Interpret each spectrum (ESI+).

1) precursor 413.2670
mz 91.054 intensity 32
mz 107.086 intensity 132 C8H11+
mz 117.069 intensity 52
mz 119.087 intensity 999 C9H11+
mz 120.090 intensity 53
mz 133.063 intensity 68 C7H10NaO+
mz 135.081 intensity 170 C9H11O+
mz 357.275 intensity 44 C22H38NaO2+ (loss of C2O2)
mz 358.283 intensity 31
mz 413.267 intensity 168
ID: Ion C24H38NaO4+, likely [M+Na]+ of C24H38O4; structure open. (p = 0.75). Elutes at 8.4 min.
Chance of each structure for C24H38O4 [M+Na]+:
CC(CCC(=O)O)C1CCC2C3CC(=O)C4CC(O)CCC4(C)C3CCC12C: 25%
7alpha-hydroxy-3-oxo-5beta-cholan-24-oate, CC(CCC(=O)O)C1CCC2C3C(O)CC4CC(=O)CCC4(C)C3CCC12C: 14%
12alpha-hydroxy-3-oxo-5beta-cholan-24-oate, CC(CCC(=O)O)C1CCC2C3CCC4CC(=O)CCC4(C)C3CC(O)C12C: 14%
none of these: 47%

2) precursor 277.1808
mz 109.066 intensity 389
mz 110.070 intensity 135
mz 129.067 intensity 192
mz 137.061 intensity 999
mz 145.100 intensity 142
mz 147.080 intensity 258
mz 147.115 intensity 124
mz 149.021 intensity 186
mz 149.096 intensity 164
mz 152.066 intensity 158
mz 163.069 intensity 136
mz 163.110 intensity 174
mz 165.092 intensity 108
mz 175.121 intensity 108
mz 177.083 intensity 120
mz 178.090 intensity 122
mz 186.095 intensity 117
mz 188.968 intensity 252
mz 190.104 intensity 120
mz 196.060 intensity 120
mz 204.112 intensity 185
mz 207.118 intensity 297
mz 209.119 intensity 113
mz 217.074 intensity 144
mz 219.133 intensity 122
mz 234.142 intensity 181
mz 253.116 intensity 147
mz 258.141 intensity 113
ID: Best ion formula, uncertain: C17H25O3+. This scan alone may not settle the call. Some main peaks are unassigned, so the spectrum may be mixed. Elutes at 8.5 min.

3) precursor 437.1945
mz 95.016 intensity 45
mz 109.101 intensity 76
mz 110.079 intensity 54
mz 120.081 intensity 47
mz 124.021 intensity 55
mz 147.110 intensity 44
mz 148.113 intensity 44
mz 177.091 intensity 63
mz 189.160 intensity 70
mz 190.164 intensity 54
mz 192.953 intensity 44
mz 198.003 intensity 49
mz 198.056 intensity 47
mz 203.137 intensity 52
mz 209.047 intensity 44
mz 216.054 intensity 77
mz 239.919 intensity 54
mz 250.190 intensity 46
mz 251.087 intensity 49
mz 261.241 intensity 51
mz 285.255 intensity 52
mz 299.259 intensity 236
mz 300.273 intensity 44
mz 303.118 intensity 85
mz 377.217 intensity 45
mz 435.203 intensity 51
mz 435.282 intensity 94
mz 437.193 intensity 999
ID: Low-mass fragments fit 148.113 C10H14N+, 120.081 C8H10N+, 109.101 C8H13+. Possible markers: 120.081 (phenylalanine immonium). Elutes at 8.6 min.

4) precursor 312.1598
mz 91.058 intensity 95
mz 95.090 intensity 95
mz 97.968 intensity 108
mz 98.991 intensity 98
mz 103.054 intensity 127 C8H7+
mz 112.077 intensity 144
mz 117.070 intensity 136 C9H9+ (loss of C10H13NO3)
mz 129.069 intensity 100 C10H9+ (loss of C9H13NO3)
mz 131.052 intensity 121
mz 135.048 intensity 108
mz 135.083 intensity 100
mz 138.092 intensity 157 C8H12NO+ (*C=CC(=O)N1CCCCC1)
mz 140.033 intensity 99
mz 141.070 intensity 999 C11H9+ (loss of C8H13NO3)
mz 142.070 intensity 98
mz 154.020 intensity 102
mz 156.987 intensity 114
mz 169.065 intensity 679 C12H9O+ (loss of C7H13NO2)
mz 196.119 intensity 104
mz 197.057 intensity 222
mz 197.086 intensity 115
mz 199.074 intensity 184
mz 208.210 intensity 148
mz 211.098 intensity 194 C14H13NO+•
mz 227.027 intensity 99
mz 227.070 intensity 645 C14H11O3+ (*C(=O)C=CC=CC=Cc1ccc2c(c1)OCO2)
mz 247.127 intensity 218
mz 265.128 intensity 114
ID: Likely Piperettine, O=C(C=CC=CC=Cc1ccc2c(c1)OCO2)N1CCCCC1 (C19H21NO3, [M+H]+). (p = 0.73). Elutes at 8.5 min.
Chance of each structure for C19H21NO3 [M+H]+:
Piperettine, O=C(C=CC=CC=Cc1ccc2c(c1)OCO2)N1CCCCC1: 73%
none of these: 27%

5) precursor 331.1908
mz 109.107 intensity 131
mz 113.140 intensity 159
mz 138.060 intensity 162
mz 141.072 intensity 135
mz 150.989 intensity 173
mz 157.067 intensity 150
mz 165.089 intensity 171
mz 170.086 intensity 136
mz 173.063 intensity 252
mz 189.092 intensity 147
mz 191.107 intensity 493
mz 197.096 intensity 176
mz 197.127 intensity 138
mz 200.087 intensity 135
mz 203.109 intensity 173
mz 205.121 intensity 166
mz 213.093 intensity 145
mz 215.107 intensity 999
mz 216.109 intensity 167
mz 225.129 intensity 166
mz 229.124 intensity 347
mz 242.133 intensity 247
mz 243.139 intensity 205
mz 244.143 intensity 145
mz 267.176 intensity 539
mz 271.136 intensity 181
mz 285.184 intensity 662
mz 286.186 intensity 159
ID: Ion formula C20H27O4+; adduct and structure open. This scan alone may not settle the call. Elutes at 8.7 min.

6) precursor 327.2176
mz 109.066 intensity 114
mz 109.100 intensity 47 C8H13+
mz 111.043 intensity 163 C6H7O2+
mz 123.079 intensity 44
mz 125.060 intensity 91 C7H9O2+
mz 133.099 intensity 66
mz 137.060 intensity 999 C8H9O2+ (loss of C10H22O3)
mz 137.093 intensity 81
mz 138.067 intensity 217
mz 147.082 intensity 104
mz 147.117 intensity 63 C11H15+ (loss of C7H16O5)
mz 149.097 intensity 68 C10H13O+ (loss of C8H18O4)
mz 151.074 intensity 70
mz 153.052 intensity 44
mz 153.087 intensity 44
mz 161.098 intensity 67
mz 161.134 intensity 60 C12H17+ (loss of C6H14O5)
mz 163.113 intensity 100 C11H15O+ (loss of C7H16O4)
mz 165.092 intensity 44 C10H13O2+ (loss of C8H18O3)
mz 175.116 intensity 74
mz 203.178 intensity 135
mz 211.096 intensity 55 C11H15O4+ (loss of C7H16O)
mz 221.191 intensity 64 C15H25O+ (loss of C3H6O4)
mz 231.175 intensity 116 C16H23O+ (loss of C2H8O4)
mz 232.178 intensity 77
mz 249.181 intensity 80
mz 265.131 intensity 49
mz 277.179 intensity 136 C17H25O3+ (loss of CH6O2)
ID: Ion C18H31O5+, likely [M+H]+ of C18H30O5; structure open. This scan alone may not settle the call. (p = 0.90). Elutes at 8.6 min.
Chance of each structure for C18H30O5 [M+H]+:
11-(2-methoxy-3,4-dimethyl-5-oxofuran-2-yl)undecanoic acid, COC1(CCCCCCCCCCC(=O)O)OC(=O)C(C)=C1C: 34%
COC(=O)CCCCCCCCCCC1(O)OC(=O)C(C)=C1C: 9%
none of these: 57%

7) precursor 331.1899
mz 131.047 intensity 184
mz 149.059 intensity 188
mz 169.103 intensity 200
mz 171.084 intensity 167
mz 173.058 intensity 192
mz 175.075 intensity 141 C11H11O2+ (loss of C9H16O2)
mz 183.085 intensity 179
mz 185.103 intensity 158
mz 191.106 intensity 285 C12H15O2+ (loss of C8H12O2)
mz 192.111 intensity 234
mz 197.096 intensity 273 C14H13O+ (loss of C6H14O3)
mz 201.089 intensity 286
mz 203.105 intensity 143
mz 205.124 intensity 167 C13H17O2+ (loss of C7H10O2)
mz 211.114 intensity 341
mz 215.107 intensity 896 C14H15O2+ (loss of C6H12O2)
mz 216.111 intensity 258
mz 217.124 intensity 347 C14H17O2+ (loss of C6H10O2)
mz 225.126 intensity 417 C16H17O+ (loss of C4H10O3)
mz 229.086 intensity 184 C14H13O3+ (loss of C6H14O)
mz 229.118 intensity 422
mz 239.183 intensity 220
mz 243.138 intensity 329 C16H19O2+ (loss of C4H8O2)
mz 267.175 intensity 764 C19H23O+ (loss of CH2O2 + H2O)
mz 268.174 intensity 172
mz 285.185 intensity 999 C19H25O2+ (loss of CH2O2)
mz 313.178 intensity 156
mz 331.193 intensity 143 C20H27O4+ precursor
ID: Tentatively Carnosol, CC(C)c1cc2c(c(O)c1O)C13CCCC(C)(C)C1CC2OC3=O (C20H26O4, [M+H]+). (p = 0.61). Elutes at 8.6 min.
Chance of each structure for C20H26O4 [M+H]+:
Carnosol, CC(C)c1cc2c(c(O)c1O)C13CCCC(C)(C)C1CC2OC3=O: 61%
CC(C)c1cc2c(c(O)c1O)C1C3CCC(C)(C)C1CC2OC3=O: 5%
CC(C)c1cc(O)c2c(c1O)C1CC3C(C)(C)CCCC23C(=O)O1: 4%
CC(C)C1=CC(=O)C2=C(CCC3C(C)(C)CCCC23C(=O)O)C1=O: 3%
none of these: 27%

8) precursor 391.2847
mz 105.072 intensity 265
mz 107.087 intensity 234
mz 121.104 intensity 173
mz 133.102 intensity 168 C10H13+
mz 145.101 intensity 806 C11H13+
mz 146.106 intensity 264
mz 147.117 intensity 909 C11H15+
mz 149.132 intensity 232 C11H17+
mz 161.133 intensity 257 C12H17+
mz 173.133 intensity 194 C13H17+
mz 175.146 intensity 199
mz 185.129 intensity 200
mz 199.149 intensity 292 C15H19+ (loss of C9H20O4)
mz 201.163 intensity 189 C15H21+ (loss of C9H18O4)
mz 211.149 intensity 182 C16H19+ (loss of C8H20O4)
mz 213.164 intensity 414 C16H21+ (loss of C8H18O4)
mz 215.179 intensity 361 C16H23+ (loss of C8H16O4)
mz 227.142 intensity 284
mz 227.176 intensity 251
mz 307.239 intensity 198
mz 309.256 intensity 999
mz 310.265 intensity 226 C23H34+•
mz 325.253 intensity 623 C23H33O+ (loss of CH6O3)
mz 326.259 intensity 162
mz 335.240 intensity 171
mz 337.253 intensity 245 C24H33O+ (loss of 3 H2O)
mz 353.244 intensity 193
mz 355.264 intensity 397 C24H35O2+ (loss of 2 H2O)
ID: Tentatively 12-Ketolithocholic acid, CC(CCC(=O)O)C1CCC2C3CCC4CC(O)CCC4(C)C3CC(=O)C12C (C24H38O4, [M+H]+). Likely class: Steroids and steroid derivatives. (p = 0.51). Elutes at 8.0 min.
Chance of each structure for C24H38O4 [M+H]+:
12-Ketolithocholic acid, CC(CCC(=O)O)C1CCC2C3CCC4CC(O)CCC4(C)C3CC(=O)C12C: 51%
7beta-Hydroxy-12-oxo-5beta-cholan-24-oic Acid, CC(CCC(=O)O)C1CCC2C3C(O)CC4CCCCC4(C)C3CC(=O)C12C: 4%
none of these: 45%

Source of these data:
Source: Homo sapiens
Acquired on: maXis
Study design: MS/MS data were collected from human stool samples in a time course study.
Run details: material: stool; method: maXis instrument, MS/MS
Project: Human Stool Study from Human Stool
Tags: Human, Time Course, Stool
